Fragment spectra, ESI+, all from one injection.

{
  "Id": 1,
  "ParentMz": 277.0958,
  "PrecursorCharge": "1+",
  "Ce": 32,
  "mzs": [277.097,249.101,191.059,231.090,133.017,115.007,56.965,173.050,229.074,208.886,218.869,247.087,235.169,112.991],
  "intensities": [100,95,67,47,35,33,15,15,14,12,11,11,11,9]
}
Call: Likely calcium adduct ion: CaC10H21O6+. Elutes at 416 s.

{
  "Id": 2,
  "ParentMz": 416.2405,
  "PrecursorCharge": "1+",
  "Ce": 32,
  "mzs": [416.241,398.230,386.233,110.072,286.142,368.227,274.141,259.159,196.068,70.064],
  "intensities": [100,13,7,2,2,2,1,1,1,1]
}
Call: Best ion formula, uncertain: C22H35NNaO5+. Another ion of the same compound would help confirm this. Elutes at 419 s.
Peaks:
  70.064 C4H8N+
  274.141 C14H21NNaO3+
  286.142 C15H21NNaO3+
  398.230 C22H33NNaO4+
  416.241 C22H35NNaO5+ precursor

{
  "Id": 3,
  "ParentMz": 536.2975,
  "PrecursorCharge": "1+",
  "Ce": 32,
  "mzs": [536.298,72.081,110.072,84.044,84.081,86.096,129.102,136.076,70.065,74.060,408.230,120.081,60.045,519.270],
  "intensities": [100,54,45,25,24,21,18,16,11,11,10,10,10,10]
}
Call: Mass differences fit NH3 to 519.270. By mass alone: 129.102 C6H13N2O+, 120.081 C8H10N+, 110.072 C5H8N3+, 86.096 C5H12N+, 84.081 C5H10N+, 84.044 C4H6NO+, 74.060 C3H8NO+, 72.081 C4H10N+, 70.065 C4H8N+, 60.045 C2H6NO+. Often a marker: 120.081 (phenylalanine immonium), 110.072 (histidine immonium), 86.096 (leucine or isoleucine immonium); isomers are possible. Elutes at 416 s.

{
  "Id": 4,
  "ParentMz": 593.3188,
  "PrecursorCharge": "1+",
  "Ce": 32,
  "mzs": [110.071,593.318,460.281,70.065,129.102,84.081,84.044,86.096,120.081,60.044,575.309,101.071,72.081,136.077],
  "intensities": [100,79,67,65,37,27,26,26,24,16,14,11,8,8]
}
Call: Ranked ion formulas (unconfirmed): C29H45N4O9+, score 0.54. Top candidate: [M+H]+ of C29H44N4O9. Under C29H45N4O9+: peaks explained: 575.309 C29H43N4O8+, 460.281 C25H38N3O5+, 129.102 C6H13N2O+, 120.081 C8H10N+, 110.071 C5H8N3+, 101.071 C4H9N2O+, 86.096 C5H12N+, 84.081 C5H10N+, 84.044 C4H6NO+, 72.081 C4H10N+, 70.065 C4H8N+, 60.044 C2H6NO+. The spectrum may be mixed. Elutes at 418 s.

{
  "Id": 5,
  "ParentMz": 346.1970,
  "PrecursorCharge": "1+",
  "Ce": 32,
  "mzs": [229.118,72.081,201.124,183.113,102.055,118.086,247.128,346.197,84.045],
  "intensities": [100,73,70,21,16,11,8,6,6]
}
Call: C15H28N3O6+; most likely C15H27N3O6 as [M+H]+. No structure assigned. Elutes at 417 s.
Possible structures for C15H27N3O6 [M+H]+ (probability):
  Val-Glu-Val, CC(C)C(N)C(=O)NC(CCC(=O)O)C(=O)NC(C(=O)O)C(C)C (0.28)
  Glu-Val-Val, CC(C)C(NC(=O)C(NC(=O)C(N)CCC(=O)O)C(C)C)C(=O)O (0.10)
  none of these (0.62)
Peaks:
  72.081 C4H10N+
  84.045 C4H6NO+
  102.055 C4H8NO2+
  118.086 C5H12NO2+
  183.113 C9H15N2O2+
  201.124 C9H17N2O3+
  229.118 C10H17N2O4+
  346.197 C15H28N3O6+ precursor

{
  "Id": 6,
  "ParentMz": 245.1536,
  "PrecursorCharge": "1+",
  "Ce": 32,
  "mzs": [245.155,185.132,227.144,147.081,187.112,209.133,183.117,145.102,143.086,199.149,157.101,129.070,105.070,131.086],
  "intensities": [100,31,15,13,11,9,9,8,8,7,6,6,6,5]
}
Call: Mass differences fit H2O to 227.144, 2 H2O to 209.133, CH2O2 to 199.149, C2H4O2 to 185.132. By mass alone: 157.101 C12H13+, 143.086 C11H11+, 131.086 C10H11+, 129.070 C10H9+, 105.070 C8H9+. Elutes at 413 s.

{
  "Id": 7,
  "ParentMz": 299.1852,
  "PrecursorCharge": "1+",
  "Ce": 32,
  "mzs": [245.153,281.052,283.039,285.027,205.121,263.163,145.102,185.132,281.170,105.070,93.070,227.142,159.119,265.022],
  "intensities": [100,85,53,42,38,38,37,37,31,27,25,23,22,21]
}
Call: Ion formula C16H27O5+; adduct and structure open. Another ion of the same compound would help confirm this. Elutes at 413 s.

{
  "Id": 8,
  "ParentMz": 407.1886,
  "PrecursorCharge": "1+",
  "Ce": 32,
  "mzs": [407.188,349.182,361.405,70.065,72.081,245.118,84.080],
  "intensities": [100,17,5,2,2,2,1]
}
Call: By mass alone: 72.081 C4H10N+, 70.065 C4H8N+. Elutes at 417 s.

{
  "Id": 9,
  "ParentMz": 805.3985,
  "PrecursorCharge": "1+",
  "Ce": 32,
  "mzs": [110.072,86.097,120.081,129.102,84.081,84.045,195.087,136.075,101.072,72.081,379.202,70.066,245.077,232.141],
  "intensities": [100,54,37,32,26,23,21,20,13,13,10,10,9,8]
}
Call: By mass alone: 129.102 C6H13N2O+, 120.081 C8H10N+, 110.072 C5H8N3+, 101.072 C4H9N2O+, 86.097 C5H12N+, 84.081 C5H10N+, 84.045 C4H6NO+, 72.081 C4H10N+, 70.066 C4H8N+. Often a marker: 120.081 (phenylalanine immonium), 110.072 (histidine immonium), 86.097 (leucine or isoleucine immonium); isomers are possible. The spectrum may be mixed. Elutes at 413 s.

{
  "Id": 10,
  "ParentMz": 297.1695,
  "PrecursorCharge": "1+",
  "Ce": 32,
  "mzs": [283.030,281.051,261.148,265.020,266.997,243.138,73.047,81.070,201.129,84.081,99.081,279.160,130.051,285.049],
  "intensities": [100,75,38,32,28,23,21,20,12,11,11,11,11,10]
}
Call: Mass differences fit 2 H2O to 261.148. By mass alone: 99.081 C6H11O+, 84.081 C5H10N+, 81.070 C6H9+. The spectrum may be mixed. Elutes at 413 s.

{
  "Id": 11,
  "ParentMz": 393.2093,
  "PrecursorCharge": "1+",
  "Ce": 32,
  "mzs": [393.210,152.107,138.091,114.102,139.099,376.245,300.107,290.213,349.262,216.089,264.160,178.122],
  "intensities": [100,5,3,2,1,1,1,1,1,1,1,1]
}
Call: Ion formula C16H34NaO9+; adduct and structure open. Another ion of the same compound would help confirm this. Elutes at 418 s.

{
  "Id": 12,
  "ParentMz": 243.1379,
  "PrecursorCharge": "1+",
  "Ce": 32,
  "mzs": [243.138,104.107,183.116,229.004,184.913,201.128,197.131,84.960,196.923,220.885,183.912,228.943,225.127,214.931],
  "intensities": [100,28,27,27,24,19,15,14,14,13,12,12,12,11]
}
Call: Ion formula C16H19O2+; adduct and structure open. A better scan would help confirm this. Elutes at 414 s.

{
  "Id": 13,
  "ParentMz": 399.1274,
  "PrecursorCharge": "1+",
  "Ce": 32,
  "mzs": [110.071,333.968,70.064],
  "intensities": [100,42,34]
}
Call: [M+Na]+ of C17H20N4O6; best candidate, uncertain: Riboflavin, Cc1cc2nc3c(=O)[nH]c(=O)nc-3n(CC(O)C(O)C(O)CO)c2cc1C. A better scan would help confirm this. Elutes at 418 s.
Possible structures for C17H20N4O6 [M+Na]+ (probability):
  Riboflavin, Cc1cc2nc3c(=O)[nH]c(=O)nc-3n(CC(O)C(O)C(O)CO)c2cc1C (0.63)
  Cc1cc2nc(-c3nnco3)c(=O)n(CC(O)C(O)C(O)CO)c2cc1C (0.10)
  Cc1cc(CC(O)C(O)C(O)CO)c2nc3[nH]c(=O)[nH]c(=O)c3nc2c1C (0.09)
  none of these (0.18)
Peaks:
  70.064 C4H8N+
  110.071 C5H8N3+

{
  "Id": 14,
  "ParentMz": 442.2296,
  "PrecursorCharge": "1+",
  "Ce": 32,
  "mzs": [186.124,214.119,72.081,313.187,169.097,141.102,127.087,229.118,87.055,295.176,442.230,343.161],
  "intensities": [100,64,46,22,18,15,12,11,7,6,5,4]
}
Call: Best ion formula, uncertain: C19H32N5O7+. Elutes at 417 s.
Peaks:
  72.081 C4H10N+
  87.055 C3H7N2O+
  127.087 C6H11N2O+
  141.102 C7H13N2O+
  169.097 C8H13N2O2+
  186.124 C8H16N3O2+
  214.119 C9H16N3O3+
  229.118 C10H17N2O4+
  313.187 C14H25N4O4+
  343.161 C14H23N4O6+
  442.230 C19H32N5O7+ precursor

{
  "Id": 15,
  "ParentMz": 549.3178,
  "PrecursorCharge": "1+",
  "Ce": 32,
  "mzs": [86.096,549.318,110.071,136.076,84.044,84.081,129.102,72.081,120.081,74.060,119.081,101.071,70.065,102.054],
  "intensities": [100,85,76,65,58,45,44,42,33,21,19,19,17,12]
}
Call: By mass alone: 136.076 C8H10NO+, 129.102 C6H13N2O+, 120.081 C8H10N+, 119.081 C4H11N2O2+, 110.071 C5H8N3+, 101.071 C4H9N2O+, 86.096 C5H12N+, 84.081 C5H10N+, 84.044 C4H6NO+, 74.060 C3H8NO+, 72.081 C4H10N+, 70.065 C4H8N+. Often a marker: 136.076 (tyrosine immonium), 120.081 (phenylalanine immonium), 110.071 (histidine immonium); isomers are possible. The spectrum may be mixed. Elutes at 414 s.

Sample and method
Sample origin: Homo sapiens
Mass spectrometer: Thermo Q Exactive HF-X Orbitrap
Clinical group: normal semen quality
Birth outcome: Not-live birth
Material: seminal plasma
This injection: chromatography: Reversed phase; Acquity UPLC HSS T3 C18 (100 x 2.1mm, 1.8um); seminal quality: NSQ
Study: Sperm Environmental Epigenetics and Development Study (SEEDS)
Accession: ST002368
